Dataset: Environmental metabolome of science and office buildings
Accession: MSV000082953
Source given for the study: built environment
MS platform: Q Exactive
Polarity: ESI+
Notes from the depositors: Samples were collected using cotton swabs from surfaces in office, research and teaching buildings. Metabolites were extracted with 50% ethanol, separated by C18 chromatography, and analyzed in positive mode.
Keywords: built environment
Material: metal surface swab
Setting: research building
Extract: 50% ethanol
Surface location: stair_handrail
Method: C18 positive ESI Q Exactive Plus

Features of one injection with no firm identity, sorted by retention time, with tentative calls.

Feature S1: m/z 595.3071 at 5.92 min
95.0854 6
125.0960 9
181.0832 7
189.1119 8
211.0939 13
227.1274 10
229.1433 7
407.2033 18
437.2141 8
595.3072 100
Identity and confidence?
Ion formula probably C29H48NaO11+. This ion alone may not settle the call. Confidence 0.74.
Peak formulas, by exact mass: 595.3072 = precursor; 437.2141 = C21H34NaO8+; 407.2033 = C20H32NaO7+; 229.1433 = C12H21O4+; 227.1274 = C12H19O4+; 211.0939 = C9H16NaO4+; 189.1119 = C9H17O4+; 181.0832 = C8H14NaO3+; 125.0960 = C8H13O+; 95.0854 = C7H11+

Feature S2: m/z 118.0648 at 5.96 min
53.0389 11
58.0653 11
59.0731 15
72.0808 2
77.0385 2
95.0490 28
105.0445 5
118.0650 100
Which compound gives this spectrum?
Composition C8H8N+; not identified further.

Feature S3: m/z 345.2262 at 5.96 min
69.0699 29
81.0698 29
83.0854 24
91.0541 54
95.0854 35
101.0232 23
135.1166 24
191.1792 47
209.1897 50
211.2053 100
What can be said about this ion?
Small ions: 135.1166 C10H15+, 101.0232 C4H5O3+, 95.0854 C7H11+, 91.0541 C7H7+, 83.0854 C6H11+, 81.0698 C6H9+, 69.0699 C5H9+. Formula: undetermined. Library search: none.

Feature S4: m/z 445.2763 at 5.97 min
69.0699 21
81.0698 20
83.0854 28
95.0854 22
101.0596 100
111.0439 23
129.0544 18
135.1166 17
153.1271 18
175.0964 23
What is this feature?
Small ions: 153.1271 C10H17O+, 135.1166 C10H15+, 129.0544 C6H9O3+, 111.0439 C6H7O2+, 101.0596 C5H9O2+, 95.0854 C7H11+, 83.0854 C6H11+, 81.0698 C6H9+, 69.0699 C5H9+. Formula: undetermined. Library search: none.

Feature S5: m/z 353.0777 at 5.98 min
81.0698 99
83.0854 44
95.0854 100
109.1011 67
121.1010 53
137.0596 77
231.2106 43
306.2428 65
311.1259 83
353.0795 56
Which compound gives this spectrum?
Ion C18H18KO5+, likely [M+K]+ of C18H18O5; structure open. A better scan would help confirm this. Confidence 0.72.
Peak formulas, by exact mass: 353.0795 = precursor; 137.0596 = C8H9O2+; 121.1010 = C9H13+; 109.1011 = C8H13+; 95.0854 = C7H11+; 83.0854 = C6H11+; 81.0698 = C6H9+

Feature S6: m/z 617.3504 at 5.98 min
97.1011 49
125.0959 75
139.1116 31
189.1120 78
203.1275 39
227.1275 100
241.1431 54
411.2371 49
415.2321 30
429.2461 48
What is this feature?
Ion formula probably C31H53O12+.
Peak formulas, by exact mass: 429.2461 = C22H37O8+; 415.2321 = C21H35O8+; 411.2371 = C22H35O7+; 241.1431 = C13H21O4+; 227.1275 = C12H19O4+; 203.1275 = C10H19O4+; 189.1120 = C9H17O4+; 139.1116 = C9H15O+; 125.0959 = C8H13O+; 97.1011 = C7H13+

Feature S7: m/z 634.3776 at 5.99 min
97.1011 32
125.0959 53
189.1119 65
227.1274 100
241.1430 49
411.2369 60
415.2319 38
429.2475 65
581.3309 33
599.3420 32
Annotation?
Ion formula probably C31H56NO12+.
Peak formulas, by exact mass: 599.3420 = C31H51O11+ (H2O + NH3 lost); 581.3309 = C31H49O10+ (2 H2O + NH3 lost); 429.2475 = C22H37O8+; 415.2319 = C21H35O8+; 411.2369 = C22H35O7+; 241.1430 = C13H21O4+; 227.1274 = C12H19O4+; 189.1119 = C9H17O4+; 125.0959 = C8H13O+; 97.1011 = C7H13+

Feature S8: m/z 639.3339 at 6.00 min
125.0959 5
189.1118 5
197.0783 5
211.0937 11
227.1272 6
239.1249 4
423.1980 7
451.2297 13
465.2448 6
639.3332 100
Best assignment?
Ion formula probably C31H52NaO12+.
Peak formulas, by exact mass: 639.3332 = precursor; 465.2448 = C23H38NaO8+; 451.2297 = C22H36NaO8+; 423.1980 = C20H32NaO8+; 239.1249 = C11H20NaO4+; 227.1272 = C12H19O4+; 211.0937 = C9H16NaO4+; 197.0783 = C8H14NaO4+; 189.1118 = C9H17O4+; 125.0959 = C8H13O+

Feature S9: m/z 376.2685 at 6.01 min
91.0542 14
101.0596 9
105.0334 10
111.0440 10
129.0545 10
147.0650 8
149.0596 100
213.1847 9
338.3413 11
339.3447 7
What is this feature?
Ion formula probably C19H38NO6+. Confidence 0.63.
Peak formulas, by exact mass: 213.1847 = C13H25O2+; 149.0596 = C9H9O2+; 147.0650 = C6H11O4+; 129.0545 = C6H9O3+; 111.0440 = C6H7O2+; 105.0334 = C7H5O+; 101.0596 = C5H9O2+; 91.0542 = C7H7+

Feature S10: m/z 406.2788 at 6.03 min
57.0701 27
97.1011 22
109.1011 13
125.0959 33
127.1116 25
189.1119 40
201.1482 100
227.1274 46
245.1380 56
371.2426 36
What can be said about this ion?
Ion formula probably C20H40NO7+.
Peak formulas, by exact mass: 371.2426 = C20H35O6+ (H2O + NH3 lost); 245.1380 = C12H21O5+; 201.1482 = C11H21O3+; 189.1119 = C9H17O4+; 127.1116 = C8H15O+; 125.0959 = C8H13O+; 109.1011 = C8H13+; 97.1011 = C7H13+; 57.0701 = C4H9+

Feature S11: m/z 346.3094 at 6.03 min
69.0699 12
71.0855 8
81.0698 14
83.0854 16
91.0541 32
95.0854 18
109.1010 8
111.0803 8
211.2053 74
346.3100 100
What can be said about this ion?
Ion C23H40NO+, likely [M]+ of C23H40NO; structure open. Confidence 0.73.
Ranked candidates for C23H40NO [M]+: CCCCCCCCCC(=O)CCCC[N+](C)(C)Cc1ccccc1 (in silico) 19%; not listed 81%
Peak formulas, by exact mass: 346.3100 = precursor; 211.2053 = C14H27O+; 111.0803 = C7H11O+; 109.1010 = C8H13+; 95.0854 = C7H11+; 91.0541 = C7H7+; 83.0854 = C6H11+; 81.0698 = C6H9+; 71.0855 = C5H11+; 69.0699 = C5H9+

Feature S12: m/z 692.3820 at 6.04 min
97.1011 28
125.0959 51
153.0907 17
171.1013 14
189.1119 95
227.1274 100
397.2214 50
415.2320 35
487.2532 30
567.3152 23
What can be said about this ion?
Ion C33H58NO14+, likely [M+NH4]+ of C33H54O14; structure open. Confidence 0.77.
Peak formulas, by exact mass: 567.3152 = C30H47O10+; 487.2532 = C24H39O10+; 415.2320 = C21H35O8+; 397.2214 = C21H33O7+; 227.1274 = C12H19O4+; 189.1119 = C9H17O4+; 171.1013 = C9H15O3+; 153.0907 = C9H13O2+; 125.0959 = C8H13O+; 97.1011 = C7H13+

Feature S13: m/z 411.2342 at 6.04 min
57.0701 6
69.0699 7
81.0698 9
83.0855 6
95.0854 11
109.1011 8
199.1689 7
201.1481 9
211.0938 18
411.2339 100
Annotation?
Ion formula probably C20H36NaO7+.
Peak formulas, by exact mass: 411.2339 = precursor; 211.0938 = C9H16NaO4+; 201.1481 = C11H21O3+; 199.1689 = C12H23O2+; 109.1011 = C8H13+; 95.0854 = C7H11+; 83.0855 = C6H11+; 81.0698 = C6H9+; 69.0699 = C5H9+; 57.0701 = C4H9+

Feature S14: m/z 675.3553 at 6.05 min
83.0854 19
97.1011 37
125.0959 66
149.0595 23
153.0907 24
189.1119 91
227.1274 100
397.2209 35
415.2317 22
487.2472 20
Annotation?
Small ions: 125.0959 C8H13O+, 97.1011 C7H13+, 83.0854 C6H11+. Candidate ion formulas, none certain: C33H55O14+ 0.43; C31H56NaO14+ 0.15. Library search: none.

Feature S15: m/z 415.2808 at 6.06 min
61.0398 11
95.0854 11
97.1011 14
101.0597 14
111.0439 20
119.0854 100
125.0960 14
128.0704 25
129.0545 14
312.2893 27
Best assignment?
Ion formula probably C24H40NaO4+. The call may need more than this one scan. Confidence 0.53.
Peak formulas, by exact mass: 129.0545 = C6H9O3+; 125.0960 = C8H13O+; 119.0854 = C9H11+; 111.0439 = C6H7O2+; 101.0597 = C5H9O2+; 97.1011 = C7H13+; 95.0854 = C7H11+

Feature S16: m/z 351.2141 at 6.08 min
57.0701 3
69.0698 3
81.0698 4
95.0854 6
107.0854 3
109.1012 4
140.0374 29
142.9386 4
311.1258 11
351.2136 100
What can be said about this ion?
Ion C18H32NaO5+, likely [M+Na]+ of C18H32O5; structure open.

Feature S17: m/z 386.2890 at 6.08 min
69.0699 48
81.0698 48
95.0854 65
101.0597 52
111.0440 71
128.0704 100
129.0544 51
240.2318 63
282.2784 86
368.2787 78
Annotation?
Ion C21H40NO5+, likely [M+H]+ of C21H39NO5; structure open. A better scan would help confirm this. Confidence 0.81.
Peak formulas, by exact mass: 368.2787 = C21H38NO4+ (H2O lost); 282.2784 = C18H36NO+; 240.2318 = C15H30NO+; 129.0544 = C6H9O3+; 128.0704 = C6H10NO2+; 111.0440 = C6H7O2+; 101.0597 = C5H9O2+; 95.0854 = C7H11+; 81.0698 = C6H9+; 69.0699 = C5H9+

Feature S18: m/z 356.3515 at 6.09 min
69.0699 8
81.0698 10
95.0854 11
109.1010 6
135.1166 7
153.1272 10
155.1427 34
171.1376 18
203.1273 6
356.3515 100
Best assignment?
Ion formula probably C22H46NO2+. A better scan would help confirm this. Confidence 0.79.
Peak formulas, by exact mass: 356.3515 = precursor; 171.1376 = C10H19O2+; 155.1427 = C10H19O+; 153.1272 = C10H17O+; 135.1166 = C10H15+; 109.1010 = C8H13+; 95.0854 = C7H11+; 81.0698 = C6H9+; 69.0699 = C5H9+

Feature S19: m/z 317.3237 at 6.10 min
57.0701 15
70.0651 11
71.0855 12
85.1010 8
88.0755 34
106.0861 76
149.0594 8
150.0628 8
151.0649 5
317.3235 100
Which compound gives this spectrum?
Small ions: 106.0861 C4H12NO2+, 88.0755 C4H10NO+, 85.1010 C6H13+, 71.0855 C5H11+, 70.0651 C4H8N+, 57.0701 C4H9+. Formula: undetermined. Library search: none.

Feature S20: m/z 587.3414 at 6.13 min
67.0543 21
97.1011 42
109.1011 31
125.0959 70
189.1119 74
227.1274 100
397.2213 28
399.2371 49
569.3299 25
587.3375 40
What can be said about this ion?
Ion formula probably C30H51O11+.
Peak formulas, by exact mass: 587.3375 = precursor; 569.3299 = C30H49O10+ (H2O lost); 399.2371 = C21H35O7+; 397.2213 = C21H33O7+; 227.1274 = C12H19O4+; 189.1119 = C9H17O4+; 125.0959 = C8H13O+; 109.1011 = C8H13+; 97.1011 = C7H13+; 67.0543 = C5H7+

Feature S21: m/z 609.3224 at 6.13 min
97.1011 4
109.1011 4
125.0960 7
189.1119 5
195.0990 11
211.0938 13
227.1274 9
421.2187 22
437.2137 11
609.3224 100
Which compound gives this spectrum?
Ion formula probably C30H50NaO11+.
Peak formulas, by exact mass: 609.3224 = precursor; 437.2137 = C21H34NaO8+; 421.2187 = C21H34NaO7+; 227.1274 = C12H19O4+; 211.0938 = C9H16NaO4+; 195.0990 = C9H16NaO3+; 189.1119 = C9H17O4+; 125.0960 = C8H13O+; 109.1011 = C8H13+; 97.1011 = C7H13+

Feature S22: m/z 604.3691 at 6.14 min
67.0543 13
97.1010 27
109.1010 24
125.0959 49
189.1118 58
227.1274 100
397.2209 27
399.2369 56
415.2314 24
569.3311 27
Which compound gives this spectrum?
Ion formula probably C30H54NO11+.
Peak formulas, by exact mass: 569.3311 = C30H49O10+ (H2O + NH3 lost); 415.2314 = C21H35O8+; 399.2369 = C21H35O7+; 397.2209 = C21H33O7+; 227.1274 = C12H19O4+; 189.1118 = C9H17O4+; 125.0959 = C8H13O+; 109.1010 = C8H13+; 97.1010 = C7H13+; 67.0543 = C5H7+

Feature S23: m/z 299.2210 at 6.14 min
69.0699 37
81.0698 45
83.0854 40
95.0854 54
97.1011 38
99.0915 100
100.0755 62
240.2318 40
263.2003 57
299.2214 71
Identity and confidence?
Ion formula probably C17H31O4+. This ion alone may not settle the call. Confidence 0.87.
Peak formulas, by exact mass: 299.2214 = precursor; 263.2003 = C17H27O2+ (2 H2O lost); 97.1011 = C7H13+; 95.0854 = C7H11+; 83.0854 = C6H11+; 81.0698 = C6H9+; 69.0699 = C5H9+

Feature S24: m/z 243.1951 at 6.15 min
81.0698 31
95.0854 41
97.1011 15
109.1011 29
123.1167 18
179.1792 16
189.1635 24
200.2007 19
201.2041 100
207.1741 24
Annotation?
Ion C14H27O3+, likely [M+H]+ of C14H26O3; structure open. Confidence 0.94.
Peak formulas, by exact mass: 207.1741 = C14H23O+ (2 H2O lost); 189.1635 = C14H21+ (3 H2O lost); 179.1792 = C13H23+ (CH2O2 + H2O lost); 123.1167 = C9H15+; 109.1011 = C8H13+; 97.1011 = C7H13+; 95.0854 = C7H11+; 81.0698 = C6H9+

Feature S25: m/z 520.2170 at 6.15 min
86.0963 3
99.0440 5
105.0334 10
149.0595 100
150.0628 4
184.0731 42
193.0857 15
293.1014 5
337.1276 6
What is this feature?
Candidate ion formulas, none certain: C26H34NO10+ 0.80. If right, neutral C26H30O10, [M+NH4]+. If C26H34NO10+: fragments: 337.1276 C17H21O7+, 293.1014 C15H17O6+, 193.0857 C11H13O3+, 149.0595 C9H9O2+, 105.0334 C7H5O+, 99.0440 C5H7O2+. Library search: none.

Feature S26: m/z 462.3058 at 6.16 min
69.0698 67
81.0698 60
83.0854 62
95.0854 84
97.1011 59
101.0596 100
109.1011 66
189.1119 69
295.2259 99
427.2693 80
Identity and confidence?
Mass differences fit H2O + NH3 to 427.2693. Candidate ion formulas, none certain: C23H44NO8+ 0.83. If right, neutral C23H40O8, [M+NH4]+. If C23H44NO8+: assigned ions: 427.2693 C23H39O7+, 295.2259 C18H31O3+, 189.1119 C9H17O4+, 109.1011 C8H13+, 101.0596 C5H9O2+, 97.1011 C7H13+, 95.0854 C7H11+, 83.0854 C6H11+, 81.0698 C6H9+, 69.0698 C5H9+. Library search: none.

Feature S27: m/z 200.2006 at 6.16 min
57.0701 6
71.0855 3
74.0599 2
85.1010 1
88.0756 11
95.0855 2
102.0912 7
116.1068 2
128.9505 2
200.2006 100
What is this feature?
[M+H]+ of C12H25NO; probably Dodecanamide, CCCCCCCCCCCC(N)=O or a near isomer. Likely class: Fatty Acyls. Confidence 0.75.
Ranked candidates for C12H25NO [M+H]+: Dodecanamide, CCCCCCCCCCCC(N)=O 75%; not listed 25%
Peak formulas, by exact mass: 200.2006 = precursor; 116.1068 = C6H14NO+ (C6H12 lost); 102.0912 = C5H12NO+ (C7H14 lost); 95.0855 = C7H11+; 88.0756 = C4H10NO+; 85.1010 = C6H13+; 74.0599 = C3H8NO+; 71.0855 = C5H11+; 57.0701 = C4H9+

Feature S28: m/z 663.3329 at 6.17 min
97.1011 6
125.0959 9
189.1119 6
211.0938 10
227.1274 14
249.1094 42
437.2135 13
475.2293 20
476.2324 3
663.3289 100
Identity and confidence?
Small ions: 125.0959 C8H13O+, 97.1011 C7H13+. Candidate ion formulas, none certain: C33H52NaO12+ 0.12. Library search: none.

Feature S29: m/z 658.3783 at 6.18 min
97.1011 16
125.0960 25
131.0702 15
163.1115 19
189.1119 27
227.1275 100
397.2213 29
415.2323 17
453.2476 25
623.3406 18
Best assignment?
Ion formula probably C33H56NO12+. This ion alone may not settle the call. Confidence 0.65.
Peak formulas, by exact mass: 623.3406 = C33H51O11+ (H2O + NH3 lost); 453.2476 = C24H37O8+; 415.2323 = C21H35O8+; 397.2213 = C21H33O7+; 227.1275 = C12H19O4+; 189.1119 = C9H17O4+; 163.1115 = C11H15O+; 131.0702 = C6H11O3+; 125.0960 = C8H13O+; 97.1011 = C7H13+

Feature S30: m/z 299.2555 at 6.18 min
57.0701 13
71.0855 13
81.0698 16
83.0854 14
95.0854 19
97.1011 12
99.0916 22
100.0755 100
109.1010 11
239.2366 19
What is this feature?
Small ions: 99.0916 C5H11N2+, 97.1011 C7H13+, 95.0854 C7H11+, 83.0854 C6H11+, 81.0698 C6H9+, 71.0855 C5H11+, 57.0701 C4H9+. Formula: undetermined. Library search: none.

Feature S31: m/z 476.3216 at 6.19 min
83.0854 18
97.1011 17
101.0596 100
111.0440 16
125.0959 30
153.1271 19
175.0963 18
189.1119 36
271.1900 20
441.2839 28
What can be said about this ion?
Ion C24H46NO8+, likely [M+NH4]+ of C24H42O8; structure open. A better scan would help confirm this. Confidence 0.71.
Peak formulas, by exact mass: 441.2839 = C24H41O7+ (H2O + NH3 lost); 271.1900 = C15H27O4+; 189.1119 = C9H17O4+; 175.0963 = C8H15O4+; 153.1271 = C10H17O+; 125.0959 = C8H13O+; 111.0440 = C6H7O2+; 101.0596 = C5H9O2+; 97.1011 = C7H13+; 83.0854 = C6H11+

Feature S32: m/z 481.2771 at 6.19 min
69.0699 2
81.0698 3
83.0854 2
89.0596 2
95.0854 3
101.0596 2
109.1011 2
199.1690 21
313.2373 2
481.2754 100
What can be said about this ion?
Ion C24H42NaO8+, likely [M+Na]+ of C24H42O8; structure open. This ion alone may not settle the call. Confidence 0.78.
Peak formulas, by exact mass: 481.2754 = precursor; 313.2373 = C18H33O4+; 199.1690 = C12H23O2+; 109.1011 = C8H13+; 101.0596 = C5H9O2+; 95.0854 = C7H11+; 89.0596 = C4H9O2+; 83.0854 = C6H11+; 81.0698 = C6H9+; 69.0699 = C5H9+

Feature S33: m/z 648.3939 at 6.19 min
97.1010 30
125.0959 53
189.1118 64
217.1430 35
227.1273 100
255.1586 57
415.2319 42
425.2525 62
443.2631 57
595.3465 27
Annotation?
Ion formula probably C32H58NO12+.
Peak formulas, by exact mass: 595.3465 = C32H51O10+ (2 H2O + NH3 lost); 443.2631 = C23H39O8+; 425.2525 = C23H37O7+; 415.2319 = C21H35O8+; 255.1586 = C14H23O4+; 227.1273 = C12H19O4+; 217.1430 = C11H21O4+; 189.1118 = C9H17O4+; 125.0959 = C8H13O+; 97.1010 = C7H13+

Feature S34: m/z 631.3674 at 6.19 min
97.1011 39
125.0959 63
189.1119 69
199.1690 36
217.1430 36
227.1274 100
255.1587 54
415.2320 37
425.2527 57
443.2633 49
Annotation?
Ion formula probably C32H55O12+.
Peak formulas, by exact mass: 443.2633 = C23H39O8+; 425.2527 = C23H37O7+; 415.2320 = C21H35O8+; 255.1587 = C14H23O4+; 227.1274 = C12H19O4+; 217.1430 = C11H21O4+; 199.1690 = C12H23O2+; 189.1119 = C9H17O4+; 125.0959 = C8H13O+; 97.1011 = C7H13+
